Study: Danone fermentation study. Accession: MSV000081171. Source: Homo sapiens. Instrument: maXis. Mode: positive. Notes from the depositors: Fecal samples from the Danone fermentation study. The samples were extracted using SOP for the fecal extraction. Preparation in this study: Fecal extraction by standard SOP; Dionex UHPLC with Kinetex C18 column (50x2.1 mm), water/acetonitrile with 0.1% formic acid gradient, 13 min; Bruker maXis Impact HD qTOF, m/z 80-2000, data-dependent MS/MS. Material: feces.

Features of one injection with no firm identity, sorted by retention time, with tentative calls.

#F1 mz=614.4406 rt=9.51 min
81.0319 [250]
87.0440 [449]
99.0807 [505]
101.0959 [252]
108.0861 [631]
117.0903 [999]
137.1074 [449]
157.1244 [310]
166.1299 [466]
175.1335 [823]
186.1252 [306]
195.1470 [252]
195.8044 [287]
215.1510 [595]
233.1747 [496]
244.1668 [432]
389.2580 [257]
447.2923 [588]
Fragments with one fitting formula: 137.1074 C8H13N2+, 99.0807 C6H11O+, 87.0440 C4H7O2+. No formula scored well. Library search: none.

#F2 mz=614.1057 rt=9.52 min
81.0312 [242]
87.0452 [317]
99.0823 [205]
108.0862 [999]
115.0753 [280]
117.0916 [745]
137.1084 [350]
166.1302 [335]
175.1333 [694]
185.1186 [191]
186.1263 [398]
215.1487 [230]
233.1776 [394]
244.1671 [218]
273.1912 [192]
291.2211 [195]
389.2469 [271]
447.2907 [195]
Fragments with one fitting formula: 137.1084 C8H13N2+, 117.0916 C6H13O2+. No formula scored well. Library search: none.

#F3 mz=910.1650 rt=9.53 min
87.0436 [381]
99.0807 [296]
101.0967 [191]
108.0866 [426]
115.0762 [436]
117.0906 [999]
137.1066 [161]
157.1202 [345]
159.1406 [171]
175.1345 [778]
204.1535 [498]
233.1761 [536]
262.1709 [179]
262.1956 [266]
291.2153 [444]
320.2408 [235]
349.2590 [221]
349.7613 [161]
Fragments with one fitting formula: 115.0762 C6H11O2+, 99.0807 C6H11O+, 87.0436 C4H7O2+. No formula scored well. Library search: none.

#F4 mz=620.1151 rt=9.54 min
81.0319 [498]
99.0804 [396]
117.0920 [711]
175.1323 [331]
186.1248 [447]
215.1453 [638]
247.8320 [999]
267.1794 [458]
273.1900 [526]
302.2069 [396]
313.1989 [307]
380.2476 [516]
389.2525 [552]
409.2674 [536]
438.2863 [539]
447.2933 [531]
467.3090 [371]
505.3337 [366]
Fragments with one fitting formula: 117.0920 C6H13O2+. No formula scored well. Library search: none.

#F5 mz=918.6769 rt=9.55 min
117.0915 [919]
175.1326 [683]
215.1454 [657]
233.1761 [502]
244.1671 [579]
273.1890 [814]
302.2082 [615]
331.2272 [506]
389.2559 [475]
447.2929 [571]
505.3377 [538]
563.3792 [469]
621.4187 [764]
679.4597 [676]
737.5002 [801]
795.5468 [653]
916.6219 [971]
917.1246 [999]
Fragments with one fitting formula: 117.0915 C6H13O2+. No formula scored well. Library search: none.

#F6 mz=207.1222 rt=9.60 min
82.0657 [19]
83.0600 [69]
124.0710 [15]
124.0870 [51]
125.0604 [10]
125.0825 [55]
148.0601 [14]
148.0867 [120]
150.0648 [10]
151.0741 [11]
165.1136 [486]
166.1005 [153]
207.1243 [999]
C10H15N4O+; most likely C10H14N4O as [M+H]+. No structure assigned.

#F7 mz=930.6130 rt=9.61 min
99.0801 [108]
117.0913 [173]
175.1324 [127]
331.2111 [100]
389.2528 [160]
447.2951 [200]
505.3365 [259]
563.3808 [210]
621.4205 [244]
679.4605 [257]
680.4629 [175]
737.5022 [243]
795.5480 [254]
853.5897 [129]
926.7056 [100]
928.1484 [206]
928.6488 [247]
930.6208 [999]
Fragments with one fitting formula: 117.0913 C6H13O2+. No formula scored well. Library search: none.

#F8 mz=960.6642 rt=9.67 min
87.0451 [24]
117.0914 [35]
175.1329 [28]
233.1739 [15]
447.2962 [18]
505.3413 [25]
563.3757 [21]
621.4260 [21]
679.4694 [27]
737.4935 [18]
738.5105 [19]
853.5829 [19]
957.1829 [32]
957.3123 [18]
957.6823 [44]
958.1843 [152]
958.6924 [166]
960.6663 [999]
Fragments with one fitting formula: 117.0914 C6H13O2+. No formula scored well. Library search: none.

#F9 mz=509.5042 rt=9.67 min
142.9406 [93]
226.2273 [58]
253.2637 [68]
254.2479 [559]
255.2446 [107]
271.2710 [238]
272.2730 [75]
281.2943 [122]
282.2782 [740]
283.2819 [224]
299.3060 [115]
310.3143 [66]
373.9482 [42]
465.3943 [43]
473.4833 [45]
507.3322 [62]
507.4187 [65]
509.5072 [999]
Ion formula probably C32H65N2O2+. Class: Fatty Acyls.
Ranked candidates for C32H64N2O2 [M+H]+: N-[2-(tetradecanoylamino)ethyl]hexadecanamide, CCCCCCCCCCCCCCCC(=O)NCCNC(=O)CCCCCCCCCCCCC 0.14; N-[4-(tetradecanoylamino)butyl]tetradecanamide, CCCCCCCCCCCCCC(=O)NCCCCNC(=O)CCCCCCCCCCCCC 0.04; something else 0.82

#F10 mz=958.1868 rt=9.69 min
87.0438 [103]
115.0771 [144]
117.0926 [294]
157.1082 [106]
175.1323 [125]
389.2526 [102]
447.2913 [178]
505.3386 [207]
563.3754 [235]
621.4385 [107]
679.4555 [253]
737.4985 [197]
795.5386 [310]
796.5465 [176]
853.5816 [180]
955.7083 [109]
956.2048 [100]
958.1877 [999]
Fragments with one fitting formula: 157.1082 C6H13N4O+, 87.0438 C4H7O2+. No formula scored well. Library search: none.

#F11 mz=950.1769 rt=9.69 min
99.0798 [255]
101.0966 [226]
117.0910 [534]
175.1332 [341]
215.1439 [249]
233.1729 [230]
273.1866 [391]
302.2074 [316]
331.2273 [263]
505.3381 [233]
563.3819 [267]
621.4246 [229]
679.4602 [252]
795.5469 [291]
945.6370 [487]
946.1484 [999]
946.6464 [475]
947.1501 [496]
Fragments with one fitting formula: 101.0966 C6H13O+. No formula scored well. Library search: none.

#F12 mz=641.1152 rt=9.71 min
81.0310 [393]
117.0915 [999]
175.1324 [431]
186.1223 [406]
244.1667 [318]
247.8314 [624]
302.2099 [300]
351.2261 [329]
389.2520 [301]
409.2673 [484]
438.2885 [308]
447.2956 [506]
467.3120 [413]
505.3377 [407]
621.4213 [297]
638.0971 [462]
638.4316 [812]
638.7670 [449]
Ion formula probably C30H25O16+. A better scan would help confirm this. Much of the strong signal is not assigned to this ion.

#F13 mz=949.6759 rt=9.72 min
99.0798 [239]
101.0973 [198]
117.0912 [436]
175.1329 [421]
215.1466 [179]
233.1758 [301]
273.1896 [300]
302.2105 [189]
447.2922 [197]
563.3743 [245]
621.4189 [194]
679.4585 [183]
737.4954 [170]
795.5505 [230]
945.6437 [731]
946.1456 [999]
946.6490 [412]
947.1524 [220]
Fragments with one fitting formula: 117.0912 C6H13O2+. No formula scored well. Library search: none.

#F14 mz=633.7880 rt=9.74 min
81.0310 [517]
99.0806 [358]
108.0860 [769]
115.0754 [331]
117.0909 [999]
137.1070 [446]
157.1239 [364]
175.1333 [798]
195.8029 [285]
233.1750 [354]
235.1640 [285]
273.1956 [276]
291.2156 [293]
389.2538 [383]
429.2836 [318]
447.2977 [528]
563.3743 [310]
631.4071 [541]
Fragments with one fitting formula: 137.1070 C8H13N2+, 99.0806 C6H11O+. No formula scored well. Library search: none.

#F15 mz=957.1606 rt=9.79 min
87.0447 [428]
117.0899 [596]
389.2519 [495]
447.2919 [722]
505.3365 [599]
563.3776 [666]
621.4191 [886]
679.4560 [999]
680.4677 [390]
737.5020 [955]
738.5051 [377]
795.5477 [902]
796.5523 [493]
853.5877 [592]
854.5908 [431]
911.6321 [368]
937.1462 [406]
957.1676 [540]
Fragments with one fitting formula: 87.0447 C4H7O2+. No formula scored well. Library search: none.

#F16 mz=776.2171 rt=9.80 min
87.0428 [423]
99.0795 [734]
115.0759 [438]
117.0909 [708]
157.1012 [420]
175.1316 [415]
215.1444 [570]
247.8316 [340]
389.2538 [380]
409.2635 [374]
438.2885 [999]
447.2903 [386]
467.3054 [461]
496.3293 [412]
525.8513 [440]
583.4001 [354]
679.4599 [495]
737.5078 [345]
Fragments with one fitting formula: 157.1012 C12H13+, 115.0759 C6H11O2+. No formula scored well. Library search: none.

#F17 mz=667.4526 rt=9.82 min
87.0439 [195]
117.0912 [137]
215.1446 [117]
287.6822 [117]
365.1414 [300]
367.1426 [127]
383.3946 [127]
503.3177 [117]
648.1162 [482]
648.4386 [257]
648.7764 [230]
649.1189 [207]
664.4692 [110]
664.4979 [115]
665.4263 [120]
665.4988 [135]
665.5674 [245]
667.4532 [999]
Fragments with one fitting formula: 117.0912 C6H13O2+, 87.0439 C4H7O2+. No formula scored well. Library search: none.

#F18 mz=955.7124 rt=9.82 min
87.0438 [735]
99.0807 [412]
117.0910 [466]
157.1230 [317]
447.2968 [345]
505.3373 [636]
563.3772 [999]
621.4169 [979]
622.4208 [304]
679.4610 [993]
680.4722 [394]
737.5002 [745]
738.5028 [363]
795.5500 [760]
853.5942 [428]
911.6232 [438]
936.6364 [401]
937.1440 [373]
Fragments with one fitting formula: 157.1230 C9H17O2+, 99.0807 C6H11O+, 87.0438 C4H7O2+. No formula scored well. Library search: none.

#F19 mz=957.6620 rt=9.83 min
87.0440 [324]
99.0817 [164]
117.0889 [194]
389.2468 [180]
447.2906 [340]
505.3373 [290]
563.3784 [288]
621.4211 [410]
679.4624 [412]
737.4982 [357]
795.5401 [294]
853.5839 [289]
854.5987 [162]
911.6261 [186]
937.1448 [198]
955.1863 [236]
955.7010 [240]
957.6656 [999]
Fragments with one fitting formula: 87.0440 C4H7O2+. No formula scored well. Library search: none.

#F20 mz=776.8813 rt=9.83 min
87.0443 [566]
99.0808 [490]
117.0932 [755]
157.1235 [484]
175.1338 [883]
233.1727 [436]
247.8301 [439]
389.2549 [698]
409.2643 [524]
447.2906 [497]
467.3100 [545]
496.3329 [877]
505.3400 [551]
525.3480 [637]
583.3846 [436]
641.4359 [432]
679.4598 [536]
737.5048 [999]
Fragments with one fitting formula: 99.0808 C6H11O+, 87.0443 C4H7O2+. No formula scored well. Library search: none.

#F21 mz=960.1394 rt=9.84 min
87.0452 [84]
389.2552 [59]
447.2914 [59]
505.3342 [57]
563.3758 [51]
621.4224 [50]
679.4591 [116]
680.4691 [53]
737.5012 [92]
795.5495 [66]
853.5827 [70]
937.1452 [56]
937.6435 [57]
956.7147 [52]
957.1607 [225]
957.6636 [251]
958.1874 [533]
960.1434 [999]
No formula scored well. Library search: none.

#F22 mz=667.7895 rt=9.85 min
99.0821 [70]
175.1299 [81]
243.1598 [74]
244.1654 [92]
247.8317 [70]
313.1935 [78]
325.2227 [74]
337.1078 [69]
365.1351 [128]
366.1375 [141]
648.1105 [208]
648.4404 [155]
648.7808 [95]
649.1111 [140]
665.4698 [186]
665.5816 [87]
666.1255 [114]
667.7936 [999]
Likely inorganic or metal-containing ion. A better scan would help confirm this.

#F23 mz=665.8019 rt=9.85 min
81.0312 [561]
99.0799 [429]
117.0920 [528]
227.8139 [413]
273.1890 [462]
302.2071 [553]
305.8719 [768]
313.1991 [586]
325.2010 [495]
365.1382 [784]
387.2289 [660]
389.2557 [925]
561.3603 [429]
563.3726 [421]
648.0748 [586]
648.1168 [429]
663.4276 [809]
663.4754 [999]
Likely inorganic or metal-containing ion. A better scan would help confirm this.

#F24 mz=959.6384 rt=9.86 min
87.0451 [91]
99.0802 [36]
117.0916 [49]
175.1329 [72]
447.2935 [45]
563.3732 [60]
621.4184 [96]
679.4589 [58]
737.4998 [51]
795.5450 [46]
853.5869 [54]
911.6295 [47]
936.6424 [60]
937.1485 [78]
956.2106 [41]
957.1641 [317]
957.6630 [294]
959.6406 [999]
Fragments with one fitting formula: 117.0916 C6H13O2+. No formula scored well. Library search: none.

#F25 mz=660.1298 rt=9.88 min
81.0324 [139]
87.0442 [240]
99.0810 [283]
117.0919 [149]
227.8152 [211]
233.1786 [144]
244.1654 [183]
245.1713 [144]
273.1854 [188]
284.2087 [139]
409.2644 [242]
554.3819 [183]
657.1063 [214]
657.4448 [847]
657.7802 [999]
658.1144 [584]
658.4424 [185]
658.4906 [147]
Fragments with one fitting formula: 117.0919 C6H13O2+, 99.0810 C6H11O+, 87.0442 C4H7O2+. No formula scored well. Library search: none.
